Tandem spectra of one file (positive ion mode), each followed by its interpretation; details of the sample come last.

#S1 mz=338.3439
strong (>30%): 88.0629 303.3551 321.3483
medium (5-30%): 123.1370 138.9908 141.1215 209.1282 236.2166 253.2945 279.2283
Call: Ion formula probably C22H44NO+. This scan alone may not settle the call. Some main peaks are unassigned, so the spectrum may be mixed. Eluted at 627 s.

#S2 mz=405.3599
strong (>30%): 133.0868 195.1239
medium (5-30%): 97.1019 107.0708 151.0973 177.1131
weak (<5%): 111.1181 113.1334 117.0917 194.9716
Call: C23H49O5+; most likely C23H48O5 as [M+H]+. No structure assigned. Likely class: Organooxygen compounds. (p = 0.99). Eluted at 630 s.
Peaks: 97.1019 C7H13+ | 107.0708 C4H11O3+ | 111.1181 C8H15+ | 151.0973 C6H15O4+ | 195.1239 C8H19O5+
Possible structures for C23H48O5 [M+H]+ (probability): 2-[2-[2-(2-pentadecoxyethoxy)ethoxy]ethoxy]ethanol, CCCCCCCCCCCCCCCOCCOCCOCCOCCO: 0.30 | something else: 0.70

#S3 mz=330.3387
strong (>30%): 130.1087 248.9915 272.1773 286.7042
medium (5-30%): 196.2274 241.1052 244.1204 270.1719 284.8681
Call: Ion formula probably C20H44NO2+. Some main peaks are unassigned, so the spectrum may be mixed. Eluted at 631 s.

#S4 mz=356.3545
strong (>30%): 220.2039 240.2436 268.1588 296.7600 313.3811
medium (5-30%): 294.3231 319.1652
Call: Ion formula probably C22H46NO2+. Some main peaks are unassigned, so the spectrum may be mixed. Eluted at 634 s.

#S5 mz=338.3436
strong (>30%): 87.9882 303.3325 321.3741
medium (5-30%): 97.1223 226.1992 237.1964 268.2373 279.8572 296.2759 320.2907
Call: Ion formula probably C22H44NO+. This scan alone may not settle the call. Some main peaks are unassigned, so the spectrum may be mixed. Eluted at 637 s.

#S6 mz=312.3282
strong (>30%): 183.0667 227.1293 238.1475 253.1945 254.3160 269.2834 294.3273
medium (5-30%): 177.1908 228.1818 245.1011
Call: Ion formula probably C20H42NO+. This scan alone may not settle the call. Some main peaks are unassigned, so the spectrum may be mixed. Eluted at 639 s.

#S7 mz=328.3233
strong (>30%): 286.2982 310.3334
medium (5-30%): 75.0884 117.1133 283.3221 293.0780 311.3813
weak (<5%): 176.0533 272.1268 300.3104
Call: The ion is C20H42NO2+. This scan alone may not settle the call. Some main peaks are unassigned, so the spectrum may be mixed. Eluted at 640 s.

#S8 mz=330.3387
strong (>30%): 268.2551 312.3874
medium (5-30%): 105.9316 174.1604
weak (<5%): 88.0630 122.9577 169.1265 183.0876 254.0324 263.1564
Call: Ion formula probably C20H44NO2+. Some main peaks are unassigned, so the spectrum may be mixed. Eluted at 641 s.

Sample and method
Organism or sample type: Homo sapiens
Mass spectrometer: LTQ Orbitrap Velos
Study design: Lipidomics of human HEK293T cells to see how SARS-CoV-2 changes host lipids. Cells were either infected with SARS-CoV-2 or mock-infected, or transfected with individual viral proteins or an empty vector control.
Run details: time: 48 h; strain: HEK293T; treatment: viral protein NSP7 plasmid; material: cells
Dataset: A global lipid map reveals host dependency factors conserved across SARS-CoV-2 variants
